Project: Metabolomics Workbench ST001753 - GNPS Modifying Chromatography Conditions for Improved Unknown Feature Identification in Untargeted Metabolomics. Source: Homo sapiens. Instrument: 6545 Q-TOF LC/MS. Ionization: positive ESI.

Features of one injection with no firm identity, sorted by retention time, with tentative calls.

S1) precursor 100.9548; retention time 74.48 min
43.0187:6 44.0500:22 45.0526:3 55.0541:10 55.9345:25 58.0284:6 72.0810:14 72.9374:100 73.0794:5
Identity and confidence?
Neutral losses: CH3NO to 55.9345. No formula scored well. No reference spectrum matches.

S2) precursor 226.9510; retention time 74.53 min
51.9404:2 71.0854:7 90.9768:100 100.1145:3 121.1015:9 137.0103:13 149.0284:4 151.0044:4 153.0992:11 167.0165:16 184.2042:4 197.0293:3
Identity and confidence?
No formula scored well. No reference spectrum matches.

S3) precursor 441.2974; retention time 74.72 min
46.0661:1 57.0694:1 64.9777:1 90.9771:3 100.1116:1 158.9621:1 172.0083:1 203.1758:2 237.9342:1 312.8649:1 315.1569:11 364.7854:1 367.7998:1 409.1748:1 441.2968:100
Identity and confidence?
Likely formula C26H42O4 ([M+Na]+, ion C26H42NaO4+). Likely class: Benzene and substituted derivatives.
Ranked candidates for C26H42O4 [M+Na]+: Diisononyl phthalate, CC(C)CCCCCCOC(=O)c1ccccc1C(=O)OCCCCCCC(C)C, p=30%; Bis(3,5,5-trimethylhexyl) phthalate, CC(CCOC(=O)c1ccccc1C(=O)OCCC(C)CC(C)(C)C)CC(C)(C)C, p=6%; bis(2-ethylheptyl) benzene-1,2-dicarboxylate, CCCCCC(CC)COC(=O)c1ccccc1C(=O)OCC(CC)CCCCC, p=5%; bis(2,5-dimethylheptyl) benzene-1,2-dicarboxylate, CCC(C)CCC(C)COC(=O)c1ccccc1C(=O)OCC(C)CCC(C)CC, p=4%; bis(4-methyloctyl) benzene-1,2-dicarboxylate, CCCCC(C)CCCOC(=O)c1ccccc1C(=O)OCCCC(C)CCCC, p=4%; not listed, p=51%
Annotated peaks: 57.0694 C4H9+; 315.1569 C17H24NaO4+; 441.2968 C26H42NaO4+ (precursor)

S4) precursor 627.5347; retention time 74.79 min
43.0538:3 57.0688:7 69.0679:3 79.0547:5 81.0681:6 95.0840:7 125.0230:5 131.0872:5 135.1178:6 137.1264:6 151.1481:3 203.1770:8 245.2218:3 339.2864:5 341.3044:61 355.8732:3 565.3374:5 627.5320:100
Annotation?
Tentative composition C41H71O4+. A better scan would help confirm this.
Annotated peaks: 43.0538 C3H7+; 57.0688 C4H9+; 79.0547 C6H7+; 125.0230 C6H5O3+; 151.1481 C11H19+; 341.3044 C21H41O3+; 627.5320 C41H71O4+ (precursor)

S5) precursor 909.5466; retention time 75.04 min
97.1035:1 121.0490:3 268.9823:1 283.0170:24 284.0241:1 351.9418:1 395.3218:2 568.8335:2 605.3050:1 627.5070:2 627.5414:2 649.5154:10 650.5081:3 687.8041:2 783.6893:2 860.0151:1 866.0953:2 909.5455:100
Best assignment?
Likely formula C47H83O13P ([M+Na]+, ion C47H83NaO13P+). Likely class: Glycerophospholipids.
Annotated peaks: 121.0490 C4H9O4+; 268.9823 C8H7NaO7P+; 283.0170 C6H13NaO9P+; 627.5414 C36H77NaO4P+; 909.5455 C47H83NaO13P+ (precursor)

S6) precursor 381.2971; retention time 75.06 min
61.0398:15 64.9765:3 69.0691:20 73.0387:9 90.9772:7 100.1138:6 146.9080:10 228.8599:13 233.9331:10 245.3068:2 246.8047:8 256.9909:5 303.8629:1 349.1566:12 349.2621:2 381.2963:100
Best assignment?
Low-mass fragments fit 73.0387 C2H5N2O+, 69.0691 C5H9+. No formula scored well. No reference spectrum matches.

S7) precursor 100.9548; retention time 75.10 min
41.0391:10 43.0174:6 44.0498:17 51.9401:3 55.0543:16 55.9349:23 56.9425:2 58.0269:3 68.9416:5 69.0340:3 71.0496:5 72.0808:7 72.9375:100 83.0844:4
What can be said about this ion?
No formula scored well. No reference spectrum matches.

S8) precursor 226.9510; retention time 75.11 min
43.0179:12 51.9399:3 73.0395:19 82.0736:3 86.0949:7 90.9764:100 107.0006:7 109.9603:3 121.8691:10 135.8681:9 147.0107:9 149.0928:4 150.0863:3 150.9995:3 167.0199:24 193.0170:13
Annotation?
Low-mass fragments fit 43.0179 C2H3O+. No formula scored well. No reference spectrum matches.

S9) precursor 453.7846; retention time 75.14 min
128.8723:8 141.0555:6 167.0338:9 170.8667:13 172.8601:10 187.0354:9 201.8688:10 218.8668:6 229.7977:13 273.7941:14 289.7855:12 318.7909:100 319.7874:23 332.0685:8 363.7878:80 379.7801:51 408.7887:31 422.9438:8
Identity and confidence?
Likely inorganic or metal-containing ion.

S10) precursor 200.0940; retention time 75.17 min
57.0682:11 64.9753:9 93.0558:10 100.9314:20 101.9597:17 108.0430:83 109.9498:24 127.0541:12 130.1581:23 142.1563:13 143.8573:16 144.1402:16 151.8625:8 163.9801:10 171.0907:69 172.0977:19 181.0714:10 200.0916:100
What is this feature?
Low-mass fragments fit 171.0907 C11H11N2+, 127.0541 C10H7+. No formula scored well. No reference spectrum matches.

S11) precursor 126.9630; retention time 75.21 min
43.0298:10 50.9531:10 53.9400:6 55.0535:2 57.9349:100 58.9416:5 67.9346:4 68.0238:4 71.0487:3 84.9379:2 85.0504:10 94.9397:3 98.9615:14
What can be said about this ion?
Likely inorganic or metal-containing ion.

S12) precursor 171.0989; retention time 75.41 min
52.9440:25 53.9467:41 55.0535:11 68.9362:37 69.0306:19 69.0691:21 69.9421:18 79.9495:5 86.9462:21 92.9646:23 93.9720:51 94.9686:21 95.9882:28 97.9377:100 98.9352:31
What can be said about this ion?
Low-mass fragments fit 69.0691 C5H9+, 55.0535 C4H7+. No formula scored well. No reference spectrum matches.

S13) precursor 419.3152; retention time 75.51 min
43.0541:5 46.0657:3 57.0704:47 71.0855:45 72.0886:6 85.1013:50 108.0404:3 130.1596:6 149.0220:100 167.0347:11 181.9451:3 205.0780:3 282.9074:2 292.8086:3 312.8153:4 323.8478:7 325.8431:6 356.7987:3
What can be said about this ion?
Tentative composition C26H43O4+. The call may need more than this one scan.
Annotated peaks: 43.0541 C3H7+; 57.0704 C4H9+; 71.0855 C5H11+; 85.1013 C6H13+; 149.0220 C8H5O3+

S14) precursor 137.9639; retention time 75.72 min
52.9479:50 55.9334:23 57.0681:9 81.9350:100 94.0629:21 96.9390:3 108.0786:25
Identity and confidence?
Likely inorganic or metal-containing ion.

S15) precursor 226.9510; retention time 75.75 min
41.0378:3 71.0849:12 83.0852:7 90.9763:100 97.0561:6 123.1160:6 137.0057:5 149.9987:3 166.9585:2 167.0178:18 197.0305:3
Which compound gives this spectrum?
No formula scored well. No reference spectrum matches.
